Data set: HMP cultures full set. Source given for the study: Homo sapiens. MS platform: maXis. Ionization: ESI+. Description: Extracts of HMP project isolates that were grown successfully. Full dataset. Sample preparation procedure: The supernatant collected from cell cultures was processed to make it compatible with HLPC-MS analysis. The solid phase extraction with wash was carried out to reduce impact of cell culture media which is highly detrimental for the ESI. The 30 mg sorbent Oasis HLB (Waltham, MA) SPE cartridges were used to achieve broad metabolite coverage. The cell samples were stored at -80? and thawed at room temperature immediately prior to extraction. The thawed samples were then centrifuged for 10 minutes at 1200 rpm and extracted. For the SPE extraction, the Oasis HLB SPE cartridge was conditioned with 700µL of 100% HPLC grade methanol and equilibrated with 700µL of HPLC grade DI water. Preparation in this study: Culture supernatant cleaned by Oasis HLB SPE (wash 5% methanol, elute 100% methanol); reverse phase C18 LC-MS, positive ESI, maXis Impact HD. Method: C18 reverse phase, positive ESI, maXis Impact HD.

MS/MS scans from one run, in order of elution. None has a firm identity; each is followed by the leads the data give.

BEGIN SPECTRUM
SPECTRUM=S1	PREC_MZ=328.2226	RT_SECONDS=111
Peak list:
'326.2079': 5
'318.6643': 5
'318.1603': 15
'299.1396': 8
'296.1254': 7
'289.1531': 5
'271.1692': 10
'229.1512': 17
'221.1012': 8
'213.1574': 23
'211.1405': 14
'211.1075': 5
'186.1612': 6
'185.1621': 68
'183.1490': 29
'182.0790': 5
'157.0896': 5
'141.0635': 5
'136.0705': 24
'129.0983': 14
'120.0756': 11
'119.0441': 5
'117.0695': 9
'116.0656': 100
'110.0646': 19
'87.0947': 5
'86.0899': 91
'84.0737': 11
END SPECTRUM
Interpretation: Ion C16H30N3O4+, likely [M+H]+ of C16H29N3O4; structure open. Much of the strong signal is not assigned to this ion.

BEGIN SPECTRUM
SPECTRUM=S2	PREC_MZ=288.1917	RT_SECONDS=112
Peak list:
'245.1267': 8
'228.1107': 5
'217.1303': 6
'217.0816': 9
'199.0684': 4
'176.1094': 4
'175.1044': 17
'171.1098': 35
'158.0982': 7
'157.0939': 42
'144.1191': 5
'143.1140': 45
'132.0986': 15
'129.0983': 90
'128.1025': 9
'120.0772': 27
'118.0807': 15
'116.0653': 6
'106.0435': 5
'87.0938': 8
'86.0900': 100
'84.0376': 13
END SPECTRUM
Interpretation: Ion formula probably C13H26N3O4+. This scan alone may not settle the call. Much of the strong signal is not assigned to this ion.

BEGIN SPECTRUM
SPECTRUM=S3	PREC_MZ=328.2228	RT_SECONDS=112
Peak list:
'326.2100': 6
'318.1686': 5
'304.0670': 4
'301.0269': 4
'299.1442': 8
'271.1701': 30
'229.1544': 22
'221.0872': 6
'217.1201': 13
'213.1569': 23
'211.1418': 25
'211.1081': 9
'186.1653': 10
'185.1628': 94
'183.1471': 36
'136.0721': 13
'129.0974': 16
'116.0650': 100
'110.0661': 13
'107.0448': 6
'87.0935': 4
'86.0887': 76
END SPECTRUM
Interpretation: Composition C16H30N3O4+; not identified further. This scan alone may not settle the call. Much of the strong signal is not assigned to this ion.

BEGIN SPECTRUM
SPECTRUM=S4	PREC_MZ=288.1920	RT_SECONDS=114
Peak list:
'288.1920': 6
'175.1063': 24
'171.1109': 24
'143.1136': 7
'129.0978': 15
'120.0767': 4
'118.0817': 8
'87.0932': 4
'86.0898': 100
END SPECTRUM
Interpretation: Ion formula probably C13H26N3O4+. This scan alone may not settle the call. Much of the strong signal is not assigned to this ion.

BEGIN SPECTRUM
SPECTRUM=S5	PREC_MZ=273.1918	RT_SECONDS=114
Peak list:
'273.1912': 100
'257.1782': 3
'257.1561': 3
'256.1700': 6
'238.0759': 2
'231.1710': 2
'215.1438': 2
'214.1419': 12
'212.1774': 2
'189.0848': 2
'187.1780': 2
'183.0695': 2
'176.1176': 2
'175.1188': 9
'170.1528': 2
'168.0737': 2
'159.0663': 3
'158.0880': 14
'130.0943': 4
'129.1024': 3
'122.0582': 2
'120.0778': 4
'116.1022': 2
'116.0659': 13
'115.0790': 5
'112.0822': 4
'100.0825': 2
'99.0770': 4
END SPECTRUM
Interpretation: Ion C12H25N4O3+, likely [M+H]+ of C12H24N4O3; structure open.

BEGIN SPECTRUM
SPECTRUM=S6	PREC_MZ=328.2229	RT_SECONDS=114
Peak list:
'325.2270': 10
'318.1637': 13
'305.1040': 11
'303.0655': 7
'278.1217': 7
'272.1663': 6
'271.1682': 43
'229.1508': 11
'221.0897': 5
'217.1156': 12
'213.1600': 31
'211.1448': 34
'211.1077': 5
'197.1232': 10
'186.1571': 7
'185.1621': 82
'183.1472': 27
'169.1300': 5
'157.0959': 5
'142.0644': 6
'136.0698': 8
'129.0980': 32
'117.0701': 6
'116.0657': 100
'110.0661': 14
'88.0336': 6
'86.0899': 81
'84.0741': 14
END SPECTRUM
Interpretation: Composition C16H30N3O4+; not identified further. This scan alone may not settle the call. Much of the strong signal is not assigned to this ion.

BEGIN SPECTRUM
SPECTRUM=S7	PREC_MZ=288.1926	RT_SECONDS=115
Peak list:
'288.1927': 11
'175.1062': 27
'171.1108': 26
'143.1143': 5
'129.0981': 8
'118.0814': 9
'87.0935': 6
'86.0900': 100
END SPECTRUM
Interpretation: Ion formula probably C13H26N3O4+. This scan alone may not settle the call. Much of the strong signal is not assigned to this ion.

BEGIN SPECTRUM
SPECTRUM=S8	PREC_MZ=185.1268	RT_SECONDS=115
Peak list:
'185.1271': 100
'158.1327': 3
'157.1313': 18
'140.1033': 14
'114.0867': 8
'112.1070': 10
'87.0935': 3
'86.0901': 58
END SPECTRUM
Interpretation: Ion formula probably C9H17N2O2+. This scan alone may not settle the call.

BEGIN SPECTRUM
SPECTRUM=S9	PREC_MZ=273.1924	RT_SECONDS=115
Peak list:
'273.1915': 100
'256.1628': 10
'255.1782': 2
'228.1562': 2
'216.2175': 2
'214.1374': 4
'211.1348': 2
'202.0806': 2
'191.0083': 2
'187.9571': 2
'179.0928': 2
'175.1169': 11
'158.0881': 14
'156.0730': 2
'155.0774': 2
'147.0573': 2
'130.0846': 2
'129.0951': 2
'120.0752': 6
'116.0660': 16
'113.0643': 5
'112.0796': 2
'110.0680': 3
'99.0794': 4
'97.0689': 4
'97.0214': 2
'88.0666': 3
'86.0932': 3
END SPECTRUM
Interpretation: Ion C12H25N4O3+, likely [M+H]+ of C12H24N4O3; structure open.

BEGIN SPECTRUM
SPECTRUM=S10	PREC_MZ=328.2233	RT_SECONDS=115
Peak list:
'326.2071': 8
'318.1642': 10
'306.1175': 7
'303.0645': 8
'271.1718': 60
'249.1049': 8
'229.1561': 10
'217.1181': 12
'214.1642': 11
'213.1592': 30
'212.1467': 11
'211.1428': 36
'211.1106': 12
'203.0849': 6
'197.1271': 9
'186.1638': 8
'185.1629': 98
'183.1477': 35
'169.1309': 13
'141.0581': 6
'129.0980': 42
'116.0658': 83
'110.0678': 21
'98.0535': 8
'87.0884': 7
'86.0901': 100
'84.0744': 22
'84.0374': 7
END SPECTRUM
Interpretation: Ion C16H30N3O4+, likely [M+H]+ of C16H29N3O4; structure open. Much of the strong signal is not assigned to this ion.

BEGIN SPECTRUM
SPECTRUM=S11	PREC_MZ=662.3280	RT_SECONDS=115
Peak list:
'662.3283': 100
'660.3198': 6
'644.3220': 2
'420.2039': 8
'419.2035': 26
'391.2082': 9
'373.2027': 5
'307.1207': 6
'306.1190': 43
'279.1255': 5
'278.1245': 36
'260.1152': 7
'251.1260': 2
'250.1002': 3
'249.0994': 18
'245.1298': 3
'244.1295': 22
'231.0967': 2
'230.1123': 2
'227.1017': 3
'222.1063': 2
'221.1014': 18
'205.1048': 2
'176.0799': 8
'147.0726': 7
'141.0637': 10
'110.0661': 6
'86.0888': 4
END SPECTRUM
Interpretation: Ion C29H44N9O9+, likely [M+H]+ of C29H43N9O9; structure open. (p = 0.73).
Structure candidates for C29H43N9O9 [M+H]+, most likely first: CCC(C)C(NC(=O)CNC(=O)C(Cc1cnc[nH]1)NC(=O)C1CCC(=O)N1)C(=O)N1CCCC1C(=O)NC(CCC(N)=O)C(=O)O (in silico) (0.08) | CC(C)CC(NC(=O)CNC(=O)C(Cc1cnc[nH]1)NC(=O)C1CCC(=O)N1)C(=O)N1CCCC1C(=O)NC(CCC(N)=O)C(=O)O (in silico) (0.05) | other (0.87)
Fragment ions: 230.1123 C9H16N3O4+ | 662.3283 C29H44N9O9+ (precursor)

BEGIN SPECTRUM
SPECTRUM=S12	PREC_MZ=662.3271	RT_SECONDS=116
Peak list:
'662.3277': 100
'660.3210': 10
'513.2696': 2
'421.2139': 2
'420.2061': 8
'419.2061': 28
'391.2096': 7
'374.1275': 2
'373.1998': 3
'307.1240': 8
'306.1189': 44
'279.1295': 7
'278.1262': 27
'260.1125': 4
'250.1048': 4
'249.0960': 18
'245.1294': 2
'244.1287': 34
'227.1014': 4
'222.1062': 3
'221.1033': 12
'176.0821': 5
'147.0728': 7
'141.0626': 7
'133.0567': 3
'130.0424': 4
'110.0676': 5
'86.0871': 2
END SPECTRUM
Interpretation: Ion C29H44N9O9+, likely [M+H]+ of C29H43N9O9; structure open. (p = 0.72).
Structure candidates for C29H43N9O9 [M+H]+, most likely first: CCC(C)C(NC(=O)CNC(=O)C(Cc1cnc[nH]1)NC(=O)C1CCC(=O)N1)C(=O)N1CCCC1C(=O)NC(CCC(N)=O)C(=O)O (in silico) (0.08) | CC(C)CC(NC(=O)CNC(=O)C(Cc1cnc[nH]1)NC(=O)C1CCC(=O)N1)C(=O)N1CCCC1C(=O)NC(CCC(N)=O)C(=O)O (in silico) (0.05) | other (0.87)
Fragment ions: 176.0821 C9H10N3O+ | 221.1033 C10H13N4O2+ | 227.1014 C10H15N2O4+ | 374.1275 C13H20N5O8+

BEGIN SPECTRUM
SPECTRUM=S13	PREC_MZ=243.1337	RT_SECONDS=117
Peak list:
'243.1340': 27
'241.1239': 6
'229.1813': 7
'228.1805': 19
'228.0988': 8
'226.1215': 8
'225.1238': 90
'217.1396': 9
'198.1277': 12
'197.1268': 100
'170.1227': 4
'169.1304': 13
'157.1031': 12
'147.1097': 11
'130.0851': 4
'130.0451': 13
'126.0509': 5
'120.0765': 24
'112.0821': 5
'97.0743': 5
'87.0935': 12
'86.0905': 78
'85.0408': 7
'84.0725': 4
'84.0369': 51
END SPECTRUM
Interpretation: Ion C11H19N2O4+, likely [M+H]+ of C11H18N2O4; structure open.

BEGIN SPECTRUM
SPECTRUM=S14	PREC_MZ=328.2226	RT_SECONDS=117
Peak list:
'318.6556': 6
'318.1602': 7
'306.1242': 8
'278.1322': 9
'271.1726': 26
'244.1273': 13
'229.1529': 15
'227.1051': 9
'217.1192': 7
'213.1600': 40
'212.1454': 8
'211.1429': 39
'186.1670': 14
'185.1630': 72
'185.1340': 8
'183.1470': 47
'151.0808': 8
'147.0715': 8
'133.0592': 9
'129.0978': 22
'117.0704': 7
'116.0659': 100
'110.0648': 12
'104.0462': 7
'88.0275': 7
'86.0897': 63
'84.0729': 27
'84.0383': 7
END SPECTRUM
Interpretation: Ion C16H30N3O4+, likely [M+H]+ of C16H29N3O4; structure open. Much of the strong signal is not assigned to this ion.

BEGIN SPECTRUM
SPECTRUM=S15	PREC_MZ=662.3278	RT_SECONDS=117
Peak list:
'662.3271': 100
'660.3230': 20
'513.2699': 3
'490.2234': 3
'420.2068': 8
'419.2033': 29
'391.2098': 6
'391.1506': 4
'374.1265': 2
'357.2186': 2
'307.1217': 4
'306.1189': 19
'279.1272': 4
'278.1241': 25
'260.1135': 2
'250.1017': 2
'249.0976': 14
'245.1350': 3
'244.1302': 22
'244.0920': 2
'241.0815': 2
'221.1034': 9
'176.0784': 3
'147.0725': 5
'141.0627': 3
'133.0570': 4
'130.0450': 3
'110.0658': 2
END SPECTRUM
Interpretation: Ion formula probably C29H44N9O9+. (p = 0.78).
Fragment ions: 221.1034 C10H13N4O2+ | 490.2234 C18H32N7O9+

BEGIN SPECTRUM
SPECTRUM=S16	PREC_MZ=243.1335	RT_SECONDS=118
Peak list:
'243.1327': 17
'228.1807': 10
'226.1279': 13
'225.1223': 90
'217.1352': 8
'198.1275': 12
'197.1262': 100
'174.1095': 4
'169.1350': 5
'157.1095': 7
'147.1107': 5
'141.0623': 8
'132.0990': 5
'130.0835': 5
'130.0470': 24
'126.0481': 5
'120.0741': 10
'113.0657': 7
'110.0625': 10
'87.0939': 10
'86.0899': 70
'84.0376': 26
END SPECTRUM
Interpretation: Composition C11H19N2O4+; not identified further. This scan alone may not settle the call.

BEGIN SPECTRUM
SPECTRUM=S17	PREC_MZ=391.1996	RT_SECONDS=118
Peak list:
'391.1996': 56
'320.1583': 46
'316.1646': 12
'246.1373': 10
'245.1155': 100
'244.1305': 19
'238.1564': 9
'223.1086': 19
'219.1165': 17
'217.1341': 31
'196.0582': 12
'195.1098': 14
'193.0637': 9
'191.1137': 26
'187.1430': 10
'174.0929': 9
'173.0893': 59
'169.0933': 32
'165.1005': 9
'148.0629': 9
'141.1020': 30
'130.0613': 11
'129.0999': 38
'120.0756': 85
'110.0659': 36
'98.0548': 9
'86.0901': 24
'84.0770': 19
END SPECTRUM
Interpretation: Ion formula probably C19H27N4O5+. (p = 0.72).
Fragment ions: 120.0756 C3H10N3O2+ | 130.0613 C4H8N3O2+ | 141.1020 C7H13N2O+ | 165.1005 C9H13N2O+ | 187.1430 C9H19N2O2+ | 191.1137 C6H15N4O3+ | 193.0637 C14H9O+ | 196.0582 C7H8N4O3+• | 217.1341 C13H17N2O+ | 219.1165 C17H15+ | 223.1086 C11H15N2O3+ | 245.1155 C15H17O3+ | 316.1646 C17H22N3O3+ loss of C2H5NO2 | 320.1583 C16H22N3O4+ loss of C3H5NO | 391.1996 C19H27N4O5+ (precursor)

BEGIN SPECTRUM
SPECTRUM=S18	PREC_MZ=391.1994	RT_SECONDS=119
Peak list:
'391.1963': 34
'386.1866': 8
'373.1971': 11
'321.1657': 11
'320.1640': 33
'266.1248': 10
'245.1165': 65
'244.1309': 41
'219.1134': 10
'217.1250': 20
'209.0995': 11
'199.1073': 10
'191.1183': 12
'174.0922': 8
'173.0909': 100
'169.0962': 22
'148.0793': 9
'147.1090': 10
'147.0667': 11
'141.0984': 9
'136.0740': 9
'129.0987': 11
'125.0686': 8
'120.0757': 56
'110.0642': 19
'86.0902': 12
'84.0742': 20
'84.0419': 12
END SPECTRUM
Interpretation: Ion formula probably C19H27N4O5+. This scan alone may not settle the call. (p = 0.70).
Fragment ions: 120.0757 C3H10N3O2+ | 147.0667 C7H7N4+ | 169.0962 C8H13N2O2+ | 173.0909 C7H13N2O3+ | 191.1183 C11H15N2O+ | 199.1073 C9H15N2O3+ | 219.1134 C12H15N2O2+ | 245.1165 C15H17O3+ | 320.1640 C19H20N4O+• | 391.1963 C19H27N4O5+ (precursor)

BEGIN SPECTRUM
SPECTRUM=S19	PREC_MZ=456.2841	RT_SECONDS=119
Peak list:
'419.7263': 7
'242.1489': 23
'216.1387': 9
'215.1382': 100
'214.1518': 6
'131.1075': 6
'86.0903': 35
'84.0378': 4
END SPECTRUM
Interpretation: Ion formula probably C21H38N5O6+. The call may need more than this one scan. (p = 0.65).
Structure candidates for C21H37N5O6 [M+H]+, most likely first: Gln-Leu-Val-Pro, CC(C)CC(NC(=O)C(N)CCC(N)=O)C(=O)NC(C(=O)N1CCCC1C(=O)O)C(C)C (0.14) | other (0.86)
Fragment ions: 131.1075 C7H15O2+ | 215.1382 C10H19N2O3+ | 242.1489 C11H20N3O3+
